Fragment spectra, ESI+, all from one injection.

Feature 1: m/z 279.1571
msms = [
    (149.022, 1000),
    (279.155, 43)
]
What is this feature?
Ion C16H23O4+, likely [M+H]+ of C16H22O4; structure open. RT 5.5 min.
Assigned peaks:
- 279.155 precursor
- 149.022 C8H5O3+

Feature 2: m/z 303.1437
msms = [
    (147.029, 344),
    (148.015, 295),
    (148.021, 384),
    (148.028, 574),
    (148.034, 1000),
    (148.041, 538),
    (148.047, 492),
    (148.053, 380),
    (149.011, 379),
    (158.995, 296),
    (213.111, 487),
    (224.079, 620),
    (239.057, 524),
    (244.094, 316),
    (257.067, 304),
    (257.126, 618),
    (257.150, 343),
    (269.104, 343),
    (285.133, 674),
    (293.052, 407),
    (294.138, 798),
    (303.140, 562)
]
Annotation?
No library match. Formula: undetermined. Precursor loses H2O to 285.133. RT 5.5 min.

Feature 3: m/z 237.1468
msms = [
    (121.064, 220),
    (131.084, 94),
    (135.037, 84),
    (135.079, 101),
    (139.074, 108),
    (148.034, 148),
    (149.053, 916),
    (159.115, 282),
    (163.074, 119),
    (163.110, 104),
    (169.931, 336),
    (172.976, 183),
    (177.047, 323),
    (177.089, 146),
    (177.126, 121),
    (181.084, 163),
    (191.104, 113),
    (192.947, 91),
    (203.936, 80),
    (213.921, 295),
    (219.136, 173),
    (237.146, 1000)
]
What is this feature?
Ion C14H21O3+, likely [M+H]+ of C14H20O3; structure open. RT 5.5 min.

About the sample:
Instrument: Orbitrap Fusion
Preparation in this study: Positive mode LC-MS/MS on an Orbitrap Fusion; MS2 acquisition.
Run details: method: positive mode, MS2, Orbitrap Fusion
Title: DOM Interlab-LCMS 2021 - lab20
Accession: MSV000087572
